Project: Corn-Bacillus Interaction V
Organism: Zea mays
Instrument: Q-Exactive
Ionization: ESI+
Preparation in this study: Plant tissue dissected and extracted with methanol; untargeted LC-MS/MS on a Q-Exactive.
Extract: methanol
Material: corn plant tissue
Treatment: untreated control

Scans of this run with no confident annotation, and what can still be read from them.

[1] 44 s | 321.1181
81.0336; 50 C5H5O+ / 84.0447; 8 / 85.0285; 53 C4H5O2+ / 87.0077; 13 C3H3O3+ / 90.0550; 7 / 97.0285; 47 C5H5O2+ / 99.0441; 37 C5H7O2+ / 101.0597; 79 C5H9O2+ / 102.0640; 4 / 105.0182; 6 C3H5O4+ / 109.0285; 50 C6H5O2+ / 111.0442; 6 C6H7O2+ / 116.0704; 7 / 127.0390; 100 C6H7O3+ / 128.0424; 8 / 130.0502; 7 / 143.0704; 9 C7H11O3+ / 144.0673; 4 / 145.0513; 5 / 157.0861; 7 C8H13O3+ / 176.0378; 5 / 181.0862; 7 C10H13O3+ / 189.0397; 5 C7H9O6+ / 199.0965; 13 C10H15O4+ / 213.0398; 8 / 231.0497; 21 C9H11O7+ / 285.0963; 8 C13H17O7+ / 303.1121; 5
-> C13H21O9+; most likely C13H20O9 as [M+H]+. No structure assigned. Estimated probability 0.80.

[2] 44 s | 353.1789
81.0338; 3 C5H5O+ / 85.0285; 24 C4H5O2+ / 87.0077; 6 C3H3O3+ / 97.0285; 13 C5H5O2+ / 99.0441; 4 C5H7O2+ / 105.0182; 21 / 109.0284; 8 C6H5O2+ / 110.0722; 1 C5H8N3+ / 127.0390; 24 C6H7O3+ / 136.0776; 2 / 145.0496; 12 C6H9O4+ / 159.0309; 6 / 162.0573; 2 / 169.0602; 1 C7H9N2O3+ / 193.0488; 1 / 231.0500; 6 / 335.1707; 1 C14H24N4NaO4+ / 353.1796; 100 precursor
-> C14H26N4NaO5+; most likely C14H26N4O5 as [M+Na]+. No structure assigned. Another ion of the same compound would help confirm this. Estimated probability 0.89.

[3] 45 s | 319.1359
81.0336; 8 C5H5O+ / 84.0452; 1 / 85.0285; 9 C4H5O2+ / 86.0973; 1 / 87.0077; 2 C3H3O3+ / 97.0284; 8 C5H5O2+ / 99.0441; 6 C5H7O2+ / 101.0597; 14 C5H9O2+ / 102.0563; 1 / 104.0707; 2 / 109.0285; 9 C6H5O2+ / 111.0452; 1 / 116.0707; 6 / 123.0440; 2 C7H7O2+ / 127.0389; 17 C6H7O3+ / 141.0547; 5 C7H9O3+ / 143.1179; 9 / 144.0673; 1 / 157.0842; 3 C6H14NaO3+ / 162.0784; 1 / 171.1130; 6 / 181.0858; 2 C10H13O3+ / 187.1079; 3 / 199.0966; 2 C10H15O4+ / 213.0424; 1 / 231.0499; 4 / 285.1020; 1 / 319.1361; 100 precursor
-> C12H24NaO8+; most likely C12H24O8 as [M+Na]+. No structure assigned. A better scan would help confirm this. Estimated probability 0.82.

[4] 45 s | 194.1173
84.0809; 8 C5H10N+ / 86.0965; 6 C5H12N+ / 95.0502; 4 C6H7O+ / 107.0504; 6 / 111.0441; 4 C6H7O2+ / 119.0492; 7 C8H7O+ / 122.0600; 5 C7H8NO+ / 123.0455; 5 / 125.0598; 10 C7H9O2+ / 135.0441; 53 C8H7O2+ / 136.0475; 7 / 136.0758; 41 C8H10NO+ / 137.0491; 6 / 137.0614; 20 / 139.0627; 5 / 140.0706; 9 C7H10NO2+ / 144.1019; 7 C7H14NO2+ / 147.0460; 5 / 150.0550; 47 C8H8NO2+ / 153.0546; 31 / 161.0597; 4 / 163.0754; 4 C10H11O2+ / 166.0522; 4 / 170.9731; 5 / 172.9533; 4 / 178.0499; 65 / 179.0702; 12 / 194.1176; 100 precursor
-> Ion formula C11H16NO2+; adduct and structure open. Estimated probability 0.93.

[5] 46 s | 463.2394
84.0444; 31 C4H6NO+ / 85.0291; 10 C4H5O2+ / 86.0974; 34 C5H12N+ / 102.0561; 12 / 120.0452; 5 C7H6NO+ / 120.0663; 5 C4H10NO3+ / 126.0550; 100 C6H8NO2+ / 127.0401; 5 / 129.1035; 5 / 133.0664; 16 / 137.0614; 16 / 138.0567; 24 / 140.0683; 35 C5H8N4O+• / 147.0764; 88 C5H11N2O3+ / 164.0364; 5 / 165.0934; 12 / 181.0881; 9 / 183.1129; 42 C9H15N2O2+ / 204.0869; 26 C8H14NO5+ / 208.0424; 4 / 208.0636; 31 C13H8N2O+• / 209.0662; 14 / 215.1391; 25 C10H19N2O3+ / 243.1337; 40 C11H19N2O4+ / 260.1604; 58 C11H22N3O4+ / 282.0646; 5 / 343.2021; 5 / 463.2462; 15
-> Ion formula probably C19H35N4O9+. Estimated probability 0.59.

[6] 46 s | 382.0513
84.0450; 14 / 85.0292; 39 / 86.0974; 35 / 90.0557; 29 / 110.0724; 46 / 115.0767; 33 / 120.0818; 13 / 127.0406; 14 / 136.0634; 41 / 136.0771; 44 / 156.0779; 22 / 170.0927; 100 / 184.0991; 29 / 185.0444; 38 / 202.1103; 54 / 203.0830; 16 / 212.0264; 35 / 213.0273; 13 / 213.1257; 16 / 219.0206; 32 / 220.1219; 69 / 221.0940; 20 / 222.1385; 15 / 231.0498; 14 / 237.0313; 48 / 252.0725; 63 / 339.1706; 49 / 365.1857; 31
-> Small ions: 120.0818 C8H10N+, 90.0557 C3H8NO2+, 86.0974 C5H12N+, 85.0292 C4H5O2+, 84.0450 C4H6NO+.

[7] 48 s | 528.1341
85.0290; 2 C4H5O2+ / 86.0971; 2 C5H12N+ / 97.0290; 2 C5H5O2+ / 127.0401; 2 C6H7O3+ / 140.0683; 16 C5H11NNaO2+ / 164.0359; 3 / 186.0185; 2 / 204.0309; 2 / 271.0448; 1 C11H11O8+ / 281.1531; 5 / 282.0525; 1 / 296.1574; 12 / 297.1650; 2 / 311.1656; 6 / 316.6927; 1 / 329.1754; 1 / 347.0949; 20 C12H20NaO10+ / 348.1001; 2 / 355.9431; 1 / 365.1113; 7 C17H19NO8+• / 366.0809; 2 C14H17NNaO9+ / 377.1989; 1 / 382.0508; 2 C14H15NaO11+• / 405.9660; 1 / 451.4140; 1 / 528.1321; 100 precursor
-> Likely DIBOA + O-Hex-Hex, O=C1C(OC2OC(CO)C(OC3OC(CO)C(O)C(O)C3O)C(O)C2O)Oc2ccccc2N1O or a close isomer (C20H27NO14, [M+Na]+). Likely class: Benzoxazines. Another ion of the same compound would help confirm this. Estimated probability 0.82.

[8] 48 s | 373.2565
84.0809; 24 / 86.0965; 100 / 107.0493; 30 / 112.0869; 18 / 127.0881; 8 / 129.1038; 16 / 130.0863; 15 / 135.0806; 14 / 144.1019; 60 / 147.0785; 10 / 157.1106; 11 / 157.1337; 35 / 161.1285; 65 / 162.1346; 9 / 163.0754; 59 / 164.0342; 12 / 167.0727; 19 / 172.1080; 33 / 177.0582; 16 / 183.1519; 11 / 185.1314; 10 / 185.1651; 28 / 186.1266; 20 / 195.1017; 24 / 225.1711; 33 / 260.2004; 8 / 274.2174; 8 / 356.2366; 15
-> Small ions: 86.0965 C5H12N+, 84.0809 C5H10N+.

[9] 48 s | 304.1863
86.0965; 7 C5H12N+ / 101.0710; 13 C4H9N2O+ / 104.0707; 4 C4H10NO2+ / 125.0978; 4 / 128.1072; 8 C7H14NO+ / 129.1023; 5 C6H13N2O+ / 159.0920; 7 C10H11N2+ / 159.1129; 10 C7H15N2O2+ / 173.1286; 100 C8H17N2O2+ / 174.1321; 10 / 201.1234; 21 C9H17N2O3+ / 215.1214; 4
-> C13H26N3O5+; most likely C13H25N3O5 as [M+H]+. No structure assigned. Estimated probability 0.79.

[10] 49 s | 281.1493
83.0858; 1 C6H11+ / 85.0285; 2 C4H5O2+ / 107.0492; 2 C7H7O+ / 110.0713; 2 / 121.0286; 4 C7H5O2+ / 133.0648; 1 C9H9O+ / 134.0600; 9 C8H8NO+ / 164.0345; 2 C8H6NO3+ / 176.0708; 3 C10H10NO2+ / 235.1442; 24 C13H19N2O2+ / 236.1474; 4 / 281.1493; 100 precursor
-> Ion formula probably C14H21N2O4+. Likely class: Carboxylic acids and derivatives. Estimated probability 0.90.
Candidates for C14H20N2O4 [M+H]+, with the chance of each: 0.17 CCC(C)C(N=Cc1c(CO)cnc(C)c1O)C(=O)O; 0.03 Val-Tyr, CC(C)C(N)C(=O)NC(Cc1ccc(O)cc1)C(=O)O; 0.80 not listed

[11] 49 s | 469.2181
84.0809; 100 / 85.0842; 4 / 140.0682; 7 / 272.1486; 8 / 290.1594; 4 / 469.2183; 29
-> Small ions: 84.0809 C5H10N+. Formula candidates: C22H33N2O9+ (score 0.37, explains 84%).

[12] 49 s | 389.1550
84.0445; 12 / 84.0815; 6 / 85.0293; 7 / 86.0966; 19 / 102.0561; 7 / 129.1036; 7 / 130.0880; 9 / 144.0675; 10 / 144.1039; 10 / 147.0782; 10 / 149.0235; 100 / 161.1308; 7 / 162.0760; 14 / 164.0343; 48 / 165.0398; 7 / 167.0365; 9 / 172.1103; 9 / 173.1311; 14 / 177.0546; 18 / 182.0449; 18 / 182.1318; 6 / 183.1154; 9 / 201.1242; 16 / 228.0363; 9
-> Small ions: 102.0561 C4H8NO2+, 86.0966 C5H12N+, 85.0293 C4H5O2+, 84.0815 C5H10N+, 84.0445 C4H6NO+.

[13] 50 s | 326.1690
85.0286; 26 C4H5O2+ / 86.0966; 8 C5H12N+ / 97.0285; 15 C5H5O2+ / 99.0452; 6 / 116.0720; 6 / 120.0809; 38 C8H10N+ / 127.0391; 32 C6H7O3+ / 136.0396; 9 C7H6NO2+ / 145.0514; 13 C9H7NO+• / 148.0414; 8 / 150.0568; 7 / 162.0914; 21 C10H12NO+ / 164.0344; 51 C8H6NO3+ / 166.0500; 9 C8H8NO3+ / 166.0865; 35 C9H12NO2+ / 183.1493; 13 C10H19N2O+ / 208.0969; 14 C11H14NO3+ / 211.1446; 14 C11H19N2O2+ / 213.1235; 32 C10H17N2O3+ / 225.1212; 34 C9H18N2NaO3+ / 226.1268; 5 / 231.0505; 8 / 264.1287; 9 / 282.1422; 62 C11H21N3NaO4+ / 283.1459; 9 / 292.1176; 17 / 310.1284; 11 / 326.1686; 100 precursor
-> Ion formula probably C13H25N3NaO5+. Estimated probability 0.59.

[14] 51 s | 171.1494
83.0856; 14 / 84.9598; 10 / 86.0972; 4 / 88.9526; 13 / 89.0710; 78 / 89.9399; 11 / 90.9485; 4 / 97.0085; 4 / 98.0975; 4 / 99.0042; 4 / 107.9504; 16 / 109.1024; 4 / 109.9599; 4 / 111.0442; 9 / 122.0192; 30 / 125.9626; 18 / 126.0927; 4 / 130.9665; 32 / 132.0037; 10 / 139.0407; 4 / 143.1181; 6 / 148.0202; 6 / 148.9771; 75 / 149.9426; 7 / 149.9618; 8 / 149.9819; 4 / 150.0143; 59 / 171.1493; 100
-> Ion formula probably C9H19N2O+. A better scan would help confirm this. Much of the strong signal is not assigned to this ion.

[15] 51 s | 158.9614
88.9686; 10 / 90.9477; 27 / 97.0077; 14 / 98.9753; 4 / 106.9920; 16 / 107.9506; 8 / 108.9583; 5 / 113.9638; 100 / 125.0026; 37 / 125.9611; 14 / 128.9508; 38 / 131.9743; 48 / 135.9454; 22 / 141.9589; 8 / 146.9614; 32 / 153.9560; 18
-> Reads as inorganic or metal-containing ion. Estimated probability 0.80.

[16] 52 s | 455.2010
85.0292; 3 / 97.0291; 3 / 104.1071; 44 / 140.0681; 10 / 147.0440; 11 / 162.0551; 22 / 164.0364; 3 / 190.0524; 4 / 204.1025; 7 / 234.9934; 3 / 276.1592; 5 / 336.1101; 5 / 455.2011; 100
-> Small ions: 104.1071 C5H14NO+, 97.0291 C5H5O2+, 85.0292 C4H5O2+.

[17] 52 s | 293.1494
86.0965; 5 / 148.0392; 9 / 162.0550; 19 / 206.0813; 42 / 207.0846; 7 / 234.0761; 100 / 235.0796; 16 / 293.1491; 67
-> Mass differences fit C3H9N to 234.0761. Formula candidates: C15H21N2O4+ (score 0.32, explains 85%).

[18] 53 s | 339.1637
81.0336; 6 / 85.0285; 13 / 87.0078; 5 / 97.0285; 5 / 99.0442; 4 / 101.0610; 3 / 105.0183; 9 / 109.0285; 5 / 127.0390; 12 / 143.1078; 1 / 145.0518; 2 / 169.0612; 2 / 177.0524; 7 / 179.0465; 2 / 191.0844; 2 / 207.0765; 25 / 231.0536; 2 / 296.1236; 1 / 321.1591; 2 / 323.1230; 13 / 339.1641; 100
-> Small ions: 143.1078 C8H15O2+, 105.0183 C3H5O4+, 87.0078 C3H3O3+, 85.0285 C4H5O2+.

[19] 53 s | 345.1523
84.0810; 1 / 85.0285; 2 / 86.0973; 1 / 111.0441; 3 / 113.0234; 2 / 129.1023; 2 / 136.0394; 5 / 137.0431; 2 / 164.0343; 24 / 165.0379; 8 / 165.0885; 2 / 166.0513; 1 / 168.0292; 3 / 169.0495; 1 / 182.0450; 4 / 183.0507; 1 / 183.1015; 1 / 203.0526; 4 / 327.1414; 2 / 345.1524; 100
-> Ion formula probably C14H26NaO8+.
